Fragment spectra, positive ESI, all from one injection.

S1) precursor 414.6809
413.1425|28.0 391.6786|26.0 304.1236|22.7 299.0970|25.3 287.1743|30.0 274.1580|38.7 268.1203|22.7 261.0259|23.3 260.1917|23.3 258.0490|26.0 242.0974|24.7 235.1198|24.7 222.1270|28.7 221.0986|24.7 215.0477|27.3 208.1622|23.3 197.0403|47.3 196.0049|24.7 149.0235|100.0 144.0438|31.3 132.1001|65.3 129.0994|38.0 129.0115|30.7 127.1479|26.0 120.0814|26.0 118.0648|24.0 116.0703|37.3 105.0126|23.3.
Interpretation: By mass alone: 127.1479 C9H19+, 116.0703 C5H10NO2+. No confident formula. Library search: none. RT = 7.5 min

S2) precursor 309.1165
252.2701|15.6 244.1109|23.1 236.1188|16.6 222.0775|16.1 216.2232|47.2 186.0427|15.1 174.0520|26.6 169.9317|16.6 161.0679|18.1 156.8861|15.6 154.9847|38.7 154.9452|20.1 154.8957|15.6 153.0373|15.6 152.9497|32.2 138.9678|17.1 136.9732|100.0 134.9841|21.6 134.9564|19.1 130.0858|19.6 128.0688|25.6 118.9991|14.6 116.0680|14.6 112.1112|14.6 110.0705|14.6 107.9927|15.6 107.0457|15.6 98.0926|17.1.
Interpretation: By mass alone: 116.0680 C5H10NO2+, 112.1112 C7H14N+. No confident formula. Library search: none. RT = 8.0 min

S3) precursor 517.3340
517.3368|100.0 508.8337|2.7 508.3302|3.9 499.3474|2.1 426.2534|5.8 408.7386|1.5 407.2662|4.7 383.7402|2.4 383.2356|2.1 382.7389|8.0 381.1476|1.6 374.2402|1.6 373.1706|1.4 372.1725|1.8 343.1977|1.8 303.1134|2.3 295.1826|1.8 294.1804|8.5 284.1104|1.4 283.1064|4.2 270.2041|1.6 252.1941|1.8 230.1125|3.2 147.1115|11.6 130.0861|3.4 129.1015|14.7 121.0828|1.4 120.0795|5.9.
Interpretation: No confident formula. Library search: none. RT = 8.2 min

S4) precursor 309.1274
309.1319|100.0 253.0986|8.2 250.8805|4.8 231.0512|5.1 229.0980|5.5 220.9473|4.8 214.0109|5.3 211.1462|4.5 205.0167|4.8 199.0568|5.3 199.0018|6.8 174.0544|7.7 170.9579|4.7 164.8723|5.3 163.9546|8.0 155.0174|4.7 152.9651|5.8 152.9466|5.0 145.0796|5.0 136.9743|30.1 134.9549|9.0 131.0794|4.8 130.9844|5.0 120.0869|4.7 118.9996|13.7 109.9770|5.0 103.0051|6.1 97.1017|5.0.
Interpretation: By mass alone: 131.0794 C5H11N2O2+, 97.1017 C7H13+. No confident formula. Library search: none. RT = 8.3 min

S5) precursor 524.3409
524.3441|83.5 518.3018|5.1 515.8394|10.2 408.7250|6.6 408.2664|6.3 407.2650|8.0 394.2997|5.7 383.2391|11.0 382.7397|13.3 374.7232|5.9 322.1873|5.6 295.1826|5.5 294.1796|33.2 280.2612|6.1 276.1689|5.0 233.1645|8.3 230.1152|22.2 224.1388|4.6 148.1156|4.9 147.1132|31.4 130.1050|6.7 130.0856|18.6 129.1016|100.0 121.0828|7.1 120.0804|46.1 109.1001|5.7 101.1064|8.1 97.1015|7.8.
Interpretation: By mass alone: 101.1064 C5H13N2+, 97.1015 C7H13+. No confident formula. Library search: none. RT = 8.5 min

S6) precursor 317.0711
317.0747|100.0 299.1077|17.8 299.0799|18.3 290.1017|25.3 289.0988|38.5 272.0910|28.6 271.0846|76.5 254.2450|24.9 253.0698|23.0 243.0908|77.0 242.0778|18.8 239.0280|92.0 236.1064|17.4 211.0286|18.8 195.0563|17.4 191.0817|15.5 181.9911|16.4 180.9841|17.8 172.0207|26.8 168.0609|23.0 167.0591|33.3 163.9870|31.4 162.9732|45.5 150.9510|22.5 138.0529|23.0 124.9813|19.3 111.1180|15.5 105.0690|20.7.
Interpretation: Composition C19H13N2OS+; not identified further. This ion alone may not settle the call. RT = 8.5 min

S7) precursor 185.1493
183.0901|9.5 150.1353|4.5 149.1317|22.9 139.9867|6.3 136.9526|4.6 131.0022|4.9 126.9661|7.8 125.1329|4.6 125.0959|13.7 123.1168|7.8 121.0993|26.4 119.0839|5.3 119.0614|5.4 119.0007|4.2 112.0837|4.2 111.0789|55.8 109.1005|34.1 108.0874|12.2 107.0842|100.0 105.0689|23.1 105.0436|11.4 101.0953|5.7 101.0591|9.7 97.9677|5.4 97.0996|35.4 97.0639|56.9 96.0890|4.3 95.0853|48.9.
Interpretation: No confident formula. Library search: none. RT = 9.6 min

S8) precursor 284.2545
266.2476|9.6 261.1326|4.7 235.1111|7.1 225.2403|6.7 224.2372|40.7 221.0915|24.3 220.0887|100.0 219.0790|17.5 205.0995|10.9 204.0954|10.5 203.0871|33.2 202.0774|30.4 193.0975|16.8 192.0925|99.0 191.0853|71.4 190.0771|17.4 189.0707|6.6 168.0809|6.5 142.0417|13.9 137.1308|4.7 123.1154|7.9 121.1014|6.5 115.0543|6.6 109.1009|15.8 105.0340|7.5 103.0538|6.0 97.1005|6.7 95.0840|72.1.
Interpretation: Composition C17H34NO2+; not identified further. Some main peaks are unassigned, so the spectrum may be mixed. RT = 10.6 min

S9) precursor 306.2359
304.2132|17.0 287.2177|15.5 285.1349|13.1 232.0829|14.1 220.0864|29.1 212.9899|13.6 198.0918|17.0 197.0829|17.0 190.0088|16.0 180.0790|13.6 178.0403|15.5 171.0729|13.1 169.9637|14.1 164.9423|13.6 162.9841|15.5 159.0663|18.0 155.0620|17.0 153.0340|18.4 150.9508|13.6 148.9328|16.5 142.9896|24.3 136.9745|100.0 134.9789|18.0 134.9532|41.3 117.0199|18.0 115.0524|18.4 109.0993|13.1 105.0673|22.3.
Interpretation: Ion formula probably C17H33NNaO2+. This ion alone may not settle the call. Some main peaks are unassigned, so the spectrum may be mixed. RT = 10.6 min

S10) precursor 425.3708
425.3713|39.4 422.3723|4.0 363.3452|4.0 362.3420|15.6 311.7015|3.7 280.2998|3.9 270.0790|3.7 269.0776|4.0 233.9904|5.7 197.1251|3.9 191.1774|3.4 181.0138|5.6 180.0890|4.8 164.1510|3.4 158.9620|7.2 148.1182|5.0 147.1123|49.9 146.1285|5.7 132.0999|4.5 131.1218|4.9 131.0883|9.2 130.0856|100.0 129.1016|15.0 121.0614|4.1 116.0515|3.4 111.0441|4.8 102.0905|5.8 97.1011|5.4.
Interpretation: Likely formula C25H48N2O3 ([M+H]+, ion C25H49N2O3+). (p = 0.84). RT = 11.0 min.
Annotated peaks: 425.3713 C25H49N2O3+ (precursor) | 362.3420 C24H44NO+ loss of CH5NO2 | 147.1123 C6H15N2O2+ | 132.0999 C6H14NO2+ | 130.0856 C6H12NO2+ | 129.1016 C6H13N2O+ | 121.0614 C3H9N2O3+ | 111.0441 C6H7O2+ | 102.0905 C5H12NO+ | 97.1011 C7H13+

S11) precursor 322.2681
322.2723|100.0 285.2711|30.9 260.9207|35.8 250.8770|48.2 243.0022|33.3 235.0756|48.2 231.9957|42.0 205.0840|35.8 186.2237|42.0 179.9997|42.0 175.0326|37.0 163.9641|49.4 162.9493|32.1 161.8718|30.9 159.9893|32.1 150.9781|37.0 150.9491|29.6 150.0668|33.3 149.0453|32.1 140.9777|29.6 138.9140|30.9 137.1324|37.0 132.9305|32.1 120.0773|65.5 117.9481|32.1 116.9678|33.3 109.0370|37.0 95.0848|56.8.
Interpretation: Ion formula probably C20H36NO2+. This scan alone may not settle the call. Some main peaks are unassigned, so the spectrum may be mixed. RT = 12.0 min

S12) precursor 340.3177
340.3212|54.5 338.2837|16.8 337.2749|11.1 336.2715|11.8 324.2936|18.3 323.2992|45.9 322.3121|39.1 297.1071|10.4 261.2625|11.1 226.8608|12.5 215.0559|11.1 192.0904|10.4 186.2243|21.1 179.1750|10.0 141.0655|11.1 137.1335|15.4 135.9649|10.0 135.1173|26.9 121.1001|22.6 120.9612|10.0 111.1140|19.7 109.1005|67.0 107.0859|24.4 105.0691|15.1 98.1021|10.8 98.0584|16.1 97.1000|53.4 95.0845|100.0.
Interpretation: Likely the lipid NAE 19:1 (C21H41NO2, [M+H]+). (p = 0.75). RT = 12.9 min.
Annotated peaks: 340.3212 C21H42NO2+ (precursor) | 322.3121 C21H40NO+ loss of H2O | 137.1335 C10H17+ | 135.1173 C10H15+ | 121.1001 C9H13+ | 109.1005 C8H13+ | 107.0859 C8H11+ | 105.0691 C8H9+ | 98.0584 C5H8NO+ | 97.1000 C7H13+ | 95.0845 C7H11+

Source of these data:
Sample origin: Photorhabdus or Xenorhabdus
Acquired on: impact
Preparation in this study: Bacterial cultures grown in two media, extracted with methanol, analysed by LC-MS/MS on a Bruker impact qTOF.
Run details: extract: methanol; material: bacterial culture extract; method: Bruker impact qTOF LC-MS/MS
Data set: PhotoXeno Thai screen
